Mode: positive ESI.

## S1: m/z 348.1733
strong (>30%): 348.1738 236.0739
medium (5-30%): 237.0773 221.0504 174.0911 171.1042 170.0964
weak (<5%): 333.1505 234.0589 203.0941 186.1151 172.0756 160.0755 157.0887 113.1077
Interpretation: Likely formula C18H25N3O2S ([M+H]+, ion C18H26N3O2S+). Likely class: Naphthalenes. Confidence 0.89. tR 23.8 min.

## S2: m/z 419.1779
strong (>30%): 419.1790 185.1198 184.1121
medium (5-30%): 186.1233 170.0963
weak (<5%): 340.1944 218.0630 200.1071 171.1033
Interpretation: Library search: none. Tentative formulas, best first: C22H25F2N2O4+, score 0.89. Top candidate: [M+H]+ of C22H24F2N2O4. tR 23.9 min.

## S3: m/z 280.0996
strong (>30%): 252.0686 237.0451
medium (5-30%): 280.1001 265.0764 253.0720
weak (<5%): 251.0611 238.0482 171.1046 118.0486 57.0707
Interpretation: Tentatively ethyl 5-(dimethylamino)naphthalene-1-sulfonate, CCOS(=O)(=O)c1cccc2c(N(C)C)cccc12 (C14H17NO3S, [M+H]+). Likely class: Naphthalenes. Confidence 0.67. tR 23.9 min.
Candidates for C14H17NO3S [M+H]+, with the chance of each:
  67% ethyl 5-(dimethylamino)naphthalene-1-sulfonate, CCOS(=O)(=O)c1cccc2c(N(C)C)cccc12
  33% other
Fragment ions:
  280.1001 C14H18NO3S+ precursor
  252.0686 C12H14NO3S+

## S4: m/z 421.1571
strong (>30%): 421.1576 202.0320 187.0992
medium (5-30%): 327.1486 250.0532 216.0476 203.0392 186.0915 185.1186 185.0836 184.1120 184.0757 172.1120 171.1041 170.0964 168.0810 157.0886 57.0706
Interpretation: Likely formula C24H24N2O3S ([M+H]+, ion C24H25N2O3S+). Confidence 0.87. tR 23.9 min.
Fragment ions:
  421.1576 C24H25N2O3S+ precursor
  327.1486 C22H19N2O+
  202.0320 C11H8NOS+
  186.0915 C12H12NO+
  185.1186 C10H17O3+
  184.1120 C13H14N+
  184.0757 C12H10NO+
  172.1120 C12H14N+
  168.0810 C12H10N+
  57.0706 C4H9+

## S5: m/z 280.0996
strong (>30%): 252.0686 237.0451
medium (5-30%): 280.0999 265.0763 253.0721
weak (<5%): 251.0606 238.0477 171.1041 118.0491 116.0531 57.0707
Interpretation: Tentatively ethyl 5-(dimethylamino)naphthalene-1-sulfonate, CCOS(=O)(=O)c1cccc2c(N(C)C)cccc12 (C14H17NO3S, [M+H]+). Likely class: Naphthalenes. Confidence 0.67. tR 23.8 min.
Candidates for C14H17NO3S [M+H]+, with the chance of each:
  67% ethyl 5-(dimethylamino)naphthalene-1-sulfonate, CCOS(=O)(=O)c1cccc2c(N(C)C)cccc12
  33% other
Fragment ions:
  280.0999 C14H18NO3S+ precursor
  252.0686 C12H14NO3S+

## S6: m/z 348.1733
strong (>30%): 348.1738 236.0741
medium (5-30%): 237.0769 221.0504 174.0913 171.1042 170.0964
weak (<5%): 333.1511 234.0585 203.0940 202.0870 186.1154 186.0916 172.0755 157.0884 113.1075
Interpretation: Likely formula C18H25N3O2S ([M+H]+, ion C18H26N3O2S+). Likely class: Naphthalenes. Confidence 0.89. tR 23.8 min.

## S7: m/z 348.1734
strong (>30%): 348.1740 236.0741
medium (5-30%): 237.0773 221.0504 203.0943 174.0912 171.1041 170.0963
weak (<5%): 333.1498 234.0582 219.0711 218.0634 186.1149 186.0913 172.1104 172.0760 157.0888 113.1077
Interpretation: Likely formula C18H25N3O2S ([M+H]+, ion C18H26N3O2S+). Likely class: Naphthalenes. Confidence 0.89. tR 23.8 min.

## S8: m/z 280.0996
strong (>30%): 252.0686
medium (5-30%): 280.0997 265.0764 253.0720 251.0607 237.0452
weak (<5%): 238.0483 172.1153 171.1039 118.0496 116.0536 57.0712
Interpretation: Tentatively ethyl 5-(dimethylamino)naphthalene-1-sulfonate, CCOS(=O)(=O)c1cccc2c(N(C)C)cccc12 (C14H17NO3S, [M+H]+). Likely class: Naphthalenes. Confidence 0.67. tR 23.9 min.
Candidates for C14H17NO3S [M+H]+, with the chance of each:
  67% ethyl 5-(dimethylamino)naphthalene-1-sulfonate, CCOS(=O)(=O)c1cccc2c(N(C)C)cccc12
  33% other
Fragment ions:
  280.0997 C14H18NO3S+ precursor
  252.0686 C12H14NO3S+

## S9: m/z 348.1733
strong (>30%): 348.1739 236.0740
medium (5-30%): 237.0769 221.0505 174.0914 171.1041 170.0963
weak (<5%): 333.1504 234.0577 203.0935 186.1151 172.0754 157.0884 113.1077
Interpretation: Likely formula C18H25N3O2S ([M+H]+, ion C18H26N3O2S+). Likely class: Naphthalenes. Confidence 0.89. tR 23.9 min.

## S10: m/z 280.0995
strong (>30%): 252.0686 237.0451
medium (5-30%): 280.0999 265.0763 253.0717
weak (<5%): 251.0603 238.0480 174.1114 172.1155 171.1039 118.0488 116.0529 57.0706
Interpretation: Tentatively ethyl 5-(dimethylamino)naphthalene-1-sulfonate, CCOS(=O)(=O)c1cccc2c(N(C)C)cccc12 (C14H17NO3S, [M+H]+). Likely class: Naphthalenes. Confidence 0.67. tR 23.9 min.
Candidates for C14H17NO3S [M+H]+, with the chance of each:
  67% ethyl 5-(dimethylamino)naphthalene-1-sulfonate, CCOS(=O)(=O)c1cccc2c(N(C)C)cccc12
  33% other
Fragment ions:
  280.0999 C14H18NO3S+ precursor
  252.0686 C12H14NO3S+

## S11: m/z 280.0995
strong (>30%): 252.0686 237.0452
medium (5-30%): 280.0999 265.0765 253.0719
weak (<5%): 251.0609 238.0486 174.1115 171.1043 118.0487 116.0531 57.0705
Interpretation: Tentatively ethyl 5-(dimethylamino)naphthalene-1-sulfonate, CCOS(=O)(=O)c1cccc2c(N(C)C)cccc12 (C14H17NO3S, [M+H]+). Likely class: Naphthalenes. Confidence 0.67. tR 23.8 min.
Candidates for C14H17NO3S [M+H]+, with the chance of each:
  67% ethyl 5-(dimethylamino)naphthalene-1-sulfonate, CCOS(=O)(=O)c1cccc2c(N(C)C)cccc12
  33% other
Fragment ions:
  280.0999 C14H18NO3S+ precursor
  252.0686 C12H14NO3S+

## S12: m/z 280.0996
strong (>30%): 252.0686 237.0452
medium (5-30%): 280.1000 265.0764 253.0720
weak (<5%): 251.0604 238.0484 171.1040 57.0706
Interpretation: Tentatively ethyl 5-(dimethylamino)naphthalene-1-sulfonate, CCOS(=O)(=O)c1cccc2c(N(C)C)cccc12 (C14H17NO3S, [M+H]+). Likely class: Naphthalenes. Confidence 0.67. tR 23.9 min.
Candidates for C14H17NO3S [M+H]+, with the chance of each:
  67% ethyl 5-(dimethylamino)naphthalene-1-sulfonate, CCOS(=O)(=O)c1cccc2c(N(C)C)cccc12
  33% other
Fragment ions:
  280.1000 C14H18NO3S+ precursor
  252.0686 C12H14NO3S+

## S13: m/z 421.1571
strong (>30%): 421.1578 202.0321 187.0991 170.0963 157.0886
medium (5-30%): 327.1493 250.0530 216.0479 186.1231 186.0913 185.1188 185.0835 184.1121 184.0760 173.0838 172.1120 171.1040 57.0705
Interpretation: Likely formula C24H24N2O3S ([M+H]+, ion C24H25N2O3S+). Confidence 0.87. tR 23.8 min.
Fragment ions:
  421.1578 C24H25N2O3S+ precursor
  327.1493 C22H19N2O+
  216.0479 C12H10NOS+
  202.0321 C11H8NOS+
  186.0913 C12H12NO+
  185.1188 C10H17O3+
  184.1121 C13H14N+
  184.0760 C12H10NO+
  172.1120 C12H14N+
  57.0705 C4H9+

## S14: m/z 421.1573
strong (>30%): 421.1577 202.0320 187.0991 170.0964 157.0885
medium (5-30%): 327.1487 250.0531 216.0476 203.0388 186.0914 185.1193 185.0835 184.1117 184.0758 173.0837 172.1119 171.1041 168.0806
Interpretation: Likely formula C24H24N2O3S ([M+H]+, ion C24H25N2O3S+). Confidence 0.88. tR 23.8 min.
Fragment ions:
  421.1577 C24H25N2O3S+ precursor
  327.1487 C22H19N2O+
  216.0476 C12H10NOS+
  202.0320 C11H8NOS+
  186.0914 C12H12NO+
  185.1193 C10H17O3+
  184.1117 C13H14N+
  184.0758 C12H10NO+
  172.1119 C12H14N+
  168.0806 C12H10N+

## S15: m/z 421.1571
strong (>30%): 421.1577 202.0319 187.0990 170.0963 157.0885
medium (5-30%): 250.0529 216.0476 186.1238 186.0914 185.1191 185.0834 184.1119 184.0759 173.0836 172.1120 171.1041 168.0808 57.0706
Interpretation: Likely formula C24H24N2O3S ([M+H]+, ion C24H25N2O3S+). Confidence 0.88. tR 23.8 min.
Fragment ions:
  421.1577 C24H25N2O3S+ precursor
  202.0319 C11H8NOS+
  186.0914 C12H12NO+
  185.1191 C10H17O3+
  184.1119 C13H14N+
  184.0759 C12H10NO+
  172.1120 C12H14N+
  168.0808 C12H10N+
  57.0706 C4H9+

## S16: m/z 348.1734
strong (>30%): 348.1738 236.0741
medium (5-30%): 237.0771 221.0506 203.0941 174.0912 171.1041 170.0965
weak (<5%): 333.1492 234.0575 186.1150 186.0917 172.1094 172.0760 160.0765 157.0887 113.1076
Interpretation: Likely formula C18H25N3O2S ([M+H]+, ion C18H26N3O2S+). Likely class: Naphthalenes. Confidence 0.89. tR 23.9 min.

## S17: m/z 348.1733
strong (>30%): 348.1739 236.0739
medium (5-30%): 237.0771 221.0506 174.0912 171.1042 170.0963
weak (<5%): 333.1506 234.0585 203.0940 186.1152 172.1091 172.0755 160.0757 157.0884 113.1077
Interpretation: Likely formula C18H25N3O2S ([M+H]+, ion C18H26N3O2S+). Likely class: Naphthalenes. Confidence 0.89. tR 23.9 min.

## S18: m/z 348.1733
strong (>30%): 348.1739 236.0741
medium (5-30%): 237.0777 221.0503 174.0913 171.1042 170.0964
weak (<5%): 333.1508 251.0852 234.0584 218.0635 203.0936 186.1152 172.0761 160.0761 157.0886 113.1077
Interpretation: Likely formula C18H25N3O2S ([M+H]+, ion C18H26N3O2S+). Likely class: Naphthalenes. Confidence 0.89. tR 23.9 min.

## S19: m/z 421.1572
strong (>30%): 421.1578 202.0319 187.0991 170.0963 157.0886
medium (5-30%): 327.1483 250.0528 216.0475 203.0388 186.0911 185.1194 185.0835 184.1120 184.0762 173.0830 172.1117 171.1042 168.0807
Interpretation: Likely formula C24H24N2O3S ([M+H]+, ion C24H25N2O3S+). Confidence 0.88. tR 23.8 min.
Fragment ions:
  421.1578 C24H25N2O3S+ precursor
  327.1483 C22H19N2O+
  202.0319 C11H8NOS+
  186.0911 C12H12NO+
  185.1194 C10H17O3+
  184.1120 C13H14N+
  184.0762 C12H10NO+
  172.1117 C12H14N+
  168.0807 C12H10N+

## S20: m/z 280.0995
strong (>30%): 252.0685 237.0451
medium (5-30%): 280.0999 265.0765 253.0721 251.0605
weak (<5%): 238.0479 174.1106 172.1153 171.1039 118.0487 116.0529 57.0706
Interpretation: Tentatively ethyl 5-(dimethylamino)naphthalene-1-sulfonate, CCOS(=O)(=O)c1cccc2c(N(C)C)cccc12 (C14H17NO3S, [M+H]+). Likely class: Naphthalenes. Confidence 0.67. tR 23.8 min.
Candidates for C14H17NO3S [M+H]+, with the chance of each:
  67% ethyl 5-(dimethylamino)naphthalene-1-sulfonate, CCOS(=O)(=O)c1cccc2c(N(C)C)cccc12
  33% other
Fragment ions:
  280.0999 C14H18NO3S+ precursor
  252.0685 C12H14NO3S+

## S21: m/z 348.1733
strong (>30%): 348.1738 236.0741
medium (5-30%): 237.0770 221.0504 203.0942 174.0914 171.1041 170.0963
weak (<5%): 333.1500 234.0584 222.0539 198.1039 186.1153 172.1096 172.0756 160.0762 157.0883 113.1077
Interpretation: Likely formula C18H25N3O2S ([M+H]+, ion C18H26N3O2S+). Likely class: Naphthalenes. Confidence 0.89. tR 23.8 min.

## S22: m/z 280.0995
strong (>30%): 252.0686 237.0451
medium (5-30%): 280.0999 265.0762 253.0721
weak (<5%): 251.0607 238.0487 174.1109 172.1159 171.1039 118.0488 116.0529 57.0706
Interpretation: Tentatively ethyl 5-(dimethylamino)naphthalene-1-sulfonate, CCOS(=O)(=O)c1cccc2c(N(C)C)cccc12 (C14H17NO3S, [M+H]+). Likely class: Naphthalenes. Confidence 0.67. tR 23.8 min.
Candidates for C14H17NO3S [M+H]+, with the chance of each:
  67% ethyl 5-(dimethylamino)naphthalene-1-sulfonate, CCOS(=O)(=O)c1cccc2c(N(C)C)cccc12
  33% other
Fragment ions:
  280.0999 C14H18NO3S+ precursor
  252.0686 C12H14NO3S+

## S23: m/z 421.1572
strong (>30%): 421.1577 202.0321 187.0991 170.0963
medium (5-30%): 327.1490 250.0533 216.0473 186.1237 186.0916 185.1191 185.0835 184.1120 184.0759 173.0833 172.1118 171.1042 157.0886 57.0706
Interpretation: Likely formula C24H24N2O3S ([M+H]+, ion C24H25N2O3S+). Confidence 0.87. tR 23.9 min.
Fragment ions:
  421.1577 C24H25N2O3S+ precursor
  327.1490 C22H19N2O+
  202.0321 C11H8NOS+
  186.0916 C12H12NO+
  185.1191 C10H17O3+
  184.1120 C13H14N+
  184.0759 C12H10NO+
  172.1118 C12H14N+
  57.0706 C4H9+

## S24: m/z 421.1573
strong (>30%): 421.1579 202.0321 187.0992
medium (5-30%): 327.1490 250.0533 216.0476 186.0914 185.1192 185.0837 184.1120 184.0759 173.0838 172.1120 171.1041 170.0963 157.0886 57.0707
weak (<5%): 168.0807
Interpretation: Likely formula C24H24N2O3S ([M+H]+, ion C24H25N2O3S+). Confidence 0.88. tR 23.8 min.
Fragment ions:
  421.1579 C24H25N2O3S+ precursor
  327.1490 C22H19N2O+
  216.0476 C12H10NOS+
  202.0321 C11H8NOS+
  186.0914 C12H12NO+
  185.1192 C10H17O3+
  184.1120 C13H14N+
  184.0759 C12H10NO+
  172.1120 C12H14N+
  168.0807 C12H10N+
  57.0707 C4H9+

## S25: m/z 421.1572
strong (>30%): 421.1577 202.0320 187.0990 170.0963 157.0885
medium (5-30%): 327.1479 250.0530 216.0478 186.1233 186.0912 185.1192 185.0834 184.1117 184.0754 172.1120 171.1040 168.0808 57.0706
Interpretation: Likely formula C24H24N2O3S ([M+H]+, ion C24H25N2O3S+). Confidence 0.88. tR 23.9 min.
Fragment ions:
  421.1577 C24H25N2O3S+ precursor
  327.1479 C22H19N2O+
  216.0478 C12H10NOS+
  202.0320 C11H8NOS+
  186.0912 C12H12NO+
  185.1192 C10H17O3+
  184.1117 C13H14N+
  184.0754 C12H10NO+
  172.1120 C12H14N+
  168.0808 C12H10N+
  57.0706 C4H9+

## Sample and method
Source given for the study: environmental samples
Study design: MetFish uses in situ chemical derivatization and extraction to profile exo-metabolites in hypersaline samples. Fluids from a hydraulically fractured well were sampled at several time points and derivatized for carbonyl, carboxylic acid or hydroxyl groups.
Method: carbonyl derivatization
Study: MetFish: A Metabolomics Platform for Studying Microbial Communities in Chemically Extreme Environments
